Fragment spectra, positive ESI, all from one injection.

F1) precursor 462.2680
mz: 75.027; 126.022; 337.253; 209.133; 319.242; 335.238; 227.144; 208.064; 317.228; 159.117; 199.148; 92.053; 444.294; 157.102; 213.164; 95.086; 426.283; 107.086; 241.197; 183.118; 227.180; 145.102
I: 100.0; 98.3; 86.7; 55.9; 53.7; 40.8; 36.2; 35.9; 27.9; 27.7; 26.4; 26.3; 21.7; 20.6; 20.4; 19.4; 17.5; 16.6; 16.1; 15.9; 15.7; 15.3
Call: Tentative formulas, best first: C26H40NO4S+ 0.78. Under C26H40NO4S+: fragment formulas: 337.253 C24H33O+, 335.238 C24H31O+, 319.242 C24H31+, 317.228 C24H29+, 227.180 C17H23+, 227.144 C16H19O+, 213.164 C16H21+, 209.133 C16H17+, 208.064 C7H14NO4S+, 199.148 C15H19+, 183.118 C14H15+, 159.117 C12H15+, 157.102 C12H13+, 145.102 C11H13+, 126.022 C2H8NO3S+, 107.086 C8H11+, 95.086 C7H11+, 92.053 C3H10NS+, 75.027 C3H7S+. tR 4.8 min.

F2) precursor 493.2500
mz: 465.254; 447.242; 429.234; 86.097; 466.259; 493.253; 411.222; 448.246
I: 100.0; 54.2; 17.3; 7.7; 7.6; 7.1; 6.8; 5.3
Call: Losses from the precursor: CH2O2 + H2O to 429.234. Small ions: 86.097 C5H12N+. tR 4.7 min.

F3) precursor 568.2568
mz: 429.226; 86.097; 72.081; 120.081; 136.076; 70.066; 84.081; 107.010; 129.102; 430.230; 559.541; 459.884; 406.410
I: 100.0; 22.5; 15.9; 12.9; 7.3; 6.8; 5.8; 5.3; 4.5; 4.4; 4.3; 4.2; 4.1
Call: Small ions: 136.076 C8H10NO+, 120.081 C8H10N+, 86.097 C5H12N+, 84.081 C5H10N+, 72.081 C4H10N+, 70.066 C4H8N+. tR 4.7 min.

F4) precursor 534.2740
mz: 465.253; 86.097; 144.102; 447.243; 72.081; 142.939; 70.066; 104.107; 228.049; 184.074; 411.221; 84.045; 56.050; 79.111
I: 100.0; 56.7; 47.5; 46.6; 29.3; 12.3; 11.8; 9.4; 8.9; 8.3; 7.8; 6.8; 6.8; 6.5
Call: Small ions: 144.102 C7H14NO2+, 104.107 C5H14NO+, 86.097 C5H12N+, 84.045 C4H6NO+, 72.081 C4H10N+, 70.066 C4H8N+, 56.050 C3H6N+. tR 4.7 min.

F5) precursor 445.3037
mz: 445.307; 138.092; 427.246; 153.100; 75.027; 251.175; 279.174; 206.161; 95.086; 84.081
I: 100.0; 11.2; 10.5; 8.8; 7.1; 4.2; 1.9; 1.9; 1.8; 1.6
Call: Small ions: 138.092 C8H12NO+, 95.086 C7H11+, 84.081 C5H10N+. tR 4.8 min.

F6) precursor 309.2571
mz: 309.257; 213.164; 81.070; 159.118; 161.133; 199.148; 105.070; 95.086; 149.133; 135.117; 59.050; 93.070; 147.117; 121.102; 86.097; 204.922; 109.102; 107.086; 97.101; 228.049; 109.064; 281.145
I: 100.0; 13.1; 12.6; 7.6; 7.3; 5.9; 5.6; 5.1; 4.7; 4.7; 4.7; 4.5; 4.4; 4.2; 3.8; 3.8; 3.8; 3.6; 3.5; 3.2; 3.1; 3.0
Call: Small ions: 161.133 C12H17+, 159.118 C12H15+, 149.133 C11H17+, 147.117 C11H15+, 135.117 C10H15+, 121.102 C9H13+, 109.102 C8H13+, 107.086 C8H11+, 105.070 C8H9+, 97.101 C7H13+, 95.086 C7H11+, 93.070 C7H9+, 86.097 C5H12N+, 81.070 C6H9+, 59.050 C3H7O+. tR 4.6 min.

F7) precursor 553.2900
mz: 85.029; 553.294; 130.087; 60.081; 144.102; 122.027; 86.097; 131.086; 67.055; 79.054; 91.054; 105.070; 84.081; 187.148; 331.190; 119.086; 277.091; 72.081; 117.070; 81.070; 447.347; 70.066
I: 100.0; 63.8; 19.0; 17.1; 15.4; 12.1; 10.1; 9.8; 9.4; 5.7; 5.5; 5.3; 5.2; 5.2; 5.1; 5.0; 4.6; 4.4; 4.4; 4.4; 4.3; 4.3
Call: Small ions: 144.102 C7H14NO2+, 131.086 C10H11+, 130.087 C6H12NO2+, 119.086 C9H11+, 105.070 C8H9+, 91.054 C7H7+, 86.097 C5H12N+, 85.029 C4H5O2+, 84.081 C5H10N+, 79.054 C6H7+, 67.055 C5H7+, 60.081 C3H10N+. tR 4.6 min.

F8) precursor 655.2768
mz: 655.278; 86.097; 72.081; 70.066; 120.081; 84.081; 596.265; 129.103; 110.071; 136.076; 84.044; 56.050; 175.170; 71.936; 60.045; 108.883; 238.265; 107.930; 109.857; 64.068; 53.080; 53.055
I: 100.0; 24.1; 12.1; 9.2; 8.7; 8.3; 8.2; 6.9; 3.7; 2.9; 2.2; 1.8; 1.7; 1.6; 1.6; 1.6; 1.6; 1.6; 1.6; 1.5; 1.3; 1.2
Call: Ion formula probably C36H39N4O8+. This scan alone may not settle the call. tR 4.8 min.
Peak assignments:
- 56.050 C3H6N+
- 60.045 C2H6NO+
- 70.066 C4H8N+
- 72.081 C4H10N+
- 84.044 C4H6NO+
- 84.081 C5H10N+
- 86.097 C5H12N+
- 110.071 C5H8N3+
- 120.081 C8H10N+
- 129.103 C6H13N2O+
- 136.076 C8H10NO+
- 175.170 C10H23O2+
- 655.278 C36H39N4O8+ precursor

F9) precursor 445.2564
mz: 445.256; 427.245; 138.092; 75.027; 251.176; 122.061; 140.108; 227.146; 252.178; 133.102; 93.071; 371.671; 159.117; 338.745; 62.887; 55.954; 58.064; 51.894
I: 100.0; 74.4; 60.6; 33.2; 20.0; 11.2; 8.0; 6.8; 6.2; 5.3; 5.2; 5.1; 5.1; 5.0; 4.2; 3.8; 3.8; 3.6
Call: The ion is C24H38NaO6+. This scan alone may not settle the call. tR 4.8 min.

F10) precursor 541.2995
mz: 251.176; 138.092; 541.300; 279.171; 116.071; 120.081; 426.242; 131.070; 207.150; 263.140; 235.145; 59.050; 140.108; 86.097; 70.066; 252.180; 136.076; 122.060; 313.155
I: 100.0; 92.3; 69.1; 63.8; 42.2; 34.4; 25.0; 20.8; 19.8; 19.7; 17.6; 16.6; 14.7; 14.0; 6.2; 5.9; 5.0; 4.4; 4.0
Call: Likely formula C29H40N4O6 ([M+H]+, ion C29H41N4O6+). tR 4.6 min.
Peak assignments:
- 59.050 C3H7O+
- 70.066 C4H8N+
- 86.097 C5H12N+
- 116.071 C5H10NO2+
- 120.081 C8H10N+
- 122.060 C7H8NO+
- 131.070 C6H11O3+
- 136.076 C8H10NO+
- 138.092 C8H12NO+
- 140.108 C8H14NO+
- 207.150 C12H19N2O+
- 235.145 C13H19N2O2+
- 251.176 C14H23N2O2+
- 263.140 C14H19N2O3+
- 279.171 C15H23N2O3+
- 313.155 C18H21N2O3+
- 541.300 C29H41N4O6+ precursor

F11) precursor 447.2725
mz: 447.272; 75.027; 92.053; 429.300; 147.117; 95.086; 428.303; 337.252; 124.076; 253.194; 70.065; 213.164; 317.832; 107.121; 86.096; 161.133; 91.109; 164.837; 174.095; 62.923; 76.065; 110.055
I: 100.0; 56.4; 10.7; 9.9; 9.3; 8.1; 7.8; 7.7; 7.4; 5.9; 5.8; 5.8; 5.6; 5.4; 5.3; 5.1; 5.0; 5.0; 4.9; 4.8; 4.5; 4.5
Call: Small ions: 161.133 C12H17+, 147.117 C11H15+, 124.076 C7H10NO+, 95.086 C7H11+, 86.096 C5H12N+, 70.065 C4H8N+. tR 4.7 min.

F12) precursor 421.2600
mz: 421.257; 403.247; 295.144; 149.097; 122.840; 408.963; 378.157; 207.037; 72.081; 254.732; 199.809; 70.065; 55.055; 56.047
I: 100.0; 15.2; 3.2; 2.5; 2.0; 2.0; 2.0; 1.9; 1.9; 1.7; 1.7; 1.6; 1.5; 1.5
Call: Small ions: 149.097 C10H13O+, 72.081 C4H10N+, 70.065 C4H8N+, 55.055 C4H7+. tR 4.7 min.

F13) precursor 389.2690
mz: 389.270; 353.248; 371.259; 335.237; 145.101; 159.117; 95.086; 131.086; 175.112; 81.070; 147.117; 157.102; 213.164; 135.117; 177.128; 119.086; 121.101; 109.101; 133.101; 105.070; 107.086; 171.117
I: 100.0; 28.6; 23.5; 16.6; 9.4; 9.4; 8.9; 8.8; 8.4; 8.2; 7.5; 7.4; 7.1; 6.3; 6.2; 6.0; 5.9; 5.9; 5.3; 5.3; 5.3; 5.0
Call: [M+H-2H2O]+ of C24H40O6; probably CC(CCC(=O)O)C1CCC2C3C(O)C(O)C4CC(O)CCC4(C)C3CC(O)C12C or a near isomer. Class: Steroids and steroid derivatives. tR 4.8 min.
Peak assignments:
- 81.070 C6H9+
- 95.086 C7H11+
- 105.070 C8H9+
- 107.086 C8H11+
- 109.101 C8H13+
- 119.086 C9H11+
- 121.101 C9H13+
- 131.086 C10H11+
- 133.101 C10H13+
- 135.117 C10H15+
- 145.101 C11H13+
- 147.117 C11H15+
- 157.102 C12H13+
- 159.117 C12H15+
- 171.117 C13H15+
- 175.112 C12H15O+
- 177.128 C12H17O+
- 213.164 C16H21+
- 335.237 C24H31O+ (loss of 3 H2O)
- 353.248 C24H33O2+ (loss of 2 H2O)
- 371.259 C24H35O3+ (loss of H2O)
- 389.270 C24H37O4+ precursor
Chance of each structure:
- 3beta,7alpha,12alpha-Trihydroxychol-5-en-24-oic Acid, CC(CCC(=O)O)C1CCC2C3C(O)C=C4CC(O)CCC4(C)C3CC(O)C12C as [M+H-H2O]+: 0.11
- CC(CCC(=O)O)C1CCC2C3C(O)C(O)C4CC(O)CCC4(C)C3CC(O)C12C as [M+H-2H2O]+: 0.05
- CC(CCC(=O)O)C1CCC2C3C(=O)C(O)C4CC(O)CCC4(C)C3CCC12C as [M+H-H2O]+: 0.04
- not listed: 0.80

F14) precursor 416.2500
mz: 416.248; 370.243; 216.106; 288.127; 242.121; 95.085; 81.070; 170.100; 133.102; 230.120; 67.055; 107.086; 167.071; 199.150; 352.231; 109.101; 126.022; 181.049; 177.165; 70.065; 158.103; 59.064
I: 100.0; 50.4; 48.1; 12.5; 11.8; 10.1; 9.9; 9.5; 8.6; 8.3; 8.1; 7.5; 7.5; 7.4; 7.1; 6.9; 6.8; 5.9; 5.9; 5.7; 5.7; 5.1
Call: Small ions: 133.102 C10H13+, 109.101 C8H13+, 107.086 C8H11+, 95.085 C7H11+, 81.070 C6H9+, 70.065 C4H8N+, 67.055 C5H7+. tR 4.7 min.

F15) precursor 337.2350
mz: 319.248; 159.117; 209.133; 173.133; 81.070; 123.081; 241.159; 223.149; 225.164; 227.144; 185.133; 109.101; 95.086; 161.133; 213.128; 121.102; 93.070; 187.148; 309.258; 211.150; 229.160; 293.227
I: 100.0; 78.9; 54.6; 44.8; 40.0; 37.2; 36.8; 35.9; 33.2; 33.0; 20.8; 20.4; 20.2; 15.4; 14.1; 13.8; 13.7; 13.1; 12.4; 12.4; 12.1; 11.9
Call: Ion formula probably C18H34NaO4+. This scan alone may not settle the call. tR 4.8 min.

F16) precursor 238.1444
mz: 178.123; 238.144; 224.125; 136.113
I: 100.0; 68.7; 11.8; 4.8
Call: Likely formula C13H19NO3 ([M+H]+, ion C13H20NO3+). tR 4.6 min.
Peak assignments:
- 136.113 C9H14N+
- 178.123 C11H16NO+ (loss of C2H4O2)
- 238.144 C13H20NO3+ precursor

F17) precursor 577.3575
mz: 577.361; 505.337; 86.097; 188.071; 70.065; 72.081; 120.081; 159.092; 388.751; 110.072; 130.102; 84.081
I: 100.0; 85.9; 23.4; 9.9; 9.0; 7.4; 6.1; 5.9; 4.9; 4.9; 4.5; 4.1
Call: Small ions: 159.092 C10H11N2+, 120.081 C8H10N+, 110.072 C5H8N3+, 86.097 C5H12N+, 72.081 C4H10N+, 70.065 C4H8N+. tR 4.9 min.

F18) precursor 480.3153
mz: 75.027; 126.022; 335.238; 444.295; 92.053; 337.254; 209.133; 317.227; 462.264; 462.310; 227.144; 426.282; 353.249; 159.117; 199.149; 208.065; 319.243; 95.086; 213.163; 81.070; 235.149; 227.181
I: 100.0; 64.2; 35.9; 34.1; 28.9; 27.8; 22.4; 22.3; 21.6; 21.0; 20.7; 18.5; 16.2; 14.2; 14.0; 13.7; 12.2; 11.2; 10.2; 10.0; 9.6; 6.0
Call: Likely formula C27H45NO4S ([M+H]+, ion C27H46NO4S+). tR 4.7 min.
Peak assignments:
- 75.027 C3H7S+
- 81.070 C6H9+
- 92.053 C3H10NS+
- 95.086 C7H11+
- 126.022 C2H8NO3S+
- 159.117 C12H15+
- 199.149 C15H19+
- 208.065 C7H14NO4S+
- 209.133 C16H17+
- 213.163 C16H21+
- 227.144 C16H19O+
- 227.181 C17H23+
- 235.149 C18H19+
- 317.227 C24H29+
- 319.243 C24H31+
- 335.238 C24H31O+
- 337.254 C24H33O+
- 353.249 C24H33O2+
- 426.282 C27H40NOS+ (loss of 3 H2O)
- 444.295 C27H42NO2S+ (loss of 2 H2O)
Chance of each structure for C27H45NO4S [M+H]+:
- CSCCNC(=O)CCC(C)C1CCC2C3C(O)CC4CC(O)CCC4(C)C3CC(=O)C12C (in silico): 0.14
- not listed: 0.86

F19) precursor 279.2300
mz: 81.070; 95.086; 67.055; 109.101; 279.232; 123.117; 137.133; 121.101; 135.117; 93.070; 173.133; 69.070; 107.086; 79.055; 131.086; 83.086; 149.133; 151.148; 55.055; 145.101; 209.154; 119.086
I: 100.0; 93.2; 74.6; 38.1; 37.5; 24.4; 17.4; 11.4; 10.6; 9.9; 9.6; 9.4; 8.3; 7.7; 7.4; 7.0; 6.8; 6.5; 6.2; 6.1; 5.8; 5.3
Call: Small ions: 151.148 C11H19+, 137.133 C10H17+, 135.117 C10H15+, 83.086 C6H11+, 79.055 C6H7+, 69.070 C5H9+, 67.055 C5H7+, 55.055 C4H7+. Tentative formulas, best first: C16H32NaO2+ 0.10. tR 4.9 min.

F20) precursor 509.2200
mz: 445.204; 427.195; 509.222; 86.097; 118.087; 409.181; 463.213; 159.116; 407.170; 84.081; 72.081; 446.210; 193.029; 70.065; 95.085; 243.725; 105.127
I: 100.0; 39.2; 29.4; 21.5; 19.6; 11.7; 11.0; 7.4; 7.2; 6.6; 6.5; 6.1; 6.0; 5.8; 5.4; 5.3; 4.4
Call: Losses from the precursor: CH2O2 to 463.213, CH2O2 + H2O to 445.204. Small ions: 118.087 C5H12NO2+, 95.085 C7H11+, 86.097 C5H12N+, 84.081 C5H10N+, 72.081 C4H10N+, 70.065 C4H8N+. Tentative formulas, best first: C29H34ClN2O4+ 0.11. tR 4.6 min.

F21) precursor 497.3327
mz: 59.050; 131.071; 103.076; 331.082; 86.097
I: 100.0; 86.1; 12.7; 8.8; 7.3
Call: Likely formula C24H48O10 ([M+H]+, ion C24H49O10+). tR 4.6 min.
Peak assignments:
- 59.050 C3H7O+
- 103.076 C5H11O2+
- 131.071 C6H11O3+
Chance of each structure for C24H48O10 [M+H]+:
- CC(O)COC(C)COC(C)COC(C)COC(C)COC(C)COC(C)COC(C)C(=O)O (in silico): 0.18
- CC(O)COC(C)COC(C)COC(C)C(=O)OC(C)COC(C)COC(C)COC(C)CO: 0.05
- CC(O)COC(C)COC(C)COC(C)COC(C)COC(C)COC(C)COCCC(=O)O: 0.04
- not listed: 0.73

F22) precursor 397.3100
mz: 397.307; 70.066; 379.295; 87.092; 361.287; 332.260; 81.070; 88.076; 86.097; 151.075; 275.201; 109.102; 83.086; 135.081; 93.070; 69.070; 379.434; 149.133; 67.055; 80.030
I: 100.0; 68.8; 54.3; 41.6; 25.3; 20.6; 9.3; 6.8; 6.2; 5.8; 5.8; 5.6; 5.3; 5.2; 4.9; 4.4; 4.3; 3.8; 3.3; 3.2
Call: Small ions: 149.133 C11H17+, 135.081 C9H11O+, 109.102 C8H13+, 93.070 C7H9+, 88.076 C4H10NO+, 87.092 C4H11N2+, 86.097 C5H12N+, 83.086 C6H11+, 81.070 C6H9+, 70.066 C4H8N+, 69.070 C5H9+. tR 4.7 min.

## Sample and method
Organism or sample type: Mus musculus
MS platform: Q Exactive
Run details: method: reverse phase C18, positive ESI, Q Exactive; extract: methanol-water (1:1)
Title: ABX 3D Mouse Plates 1-16
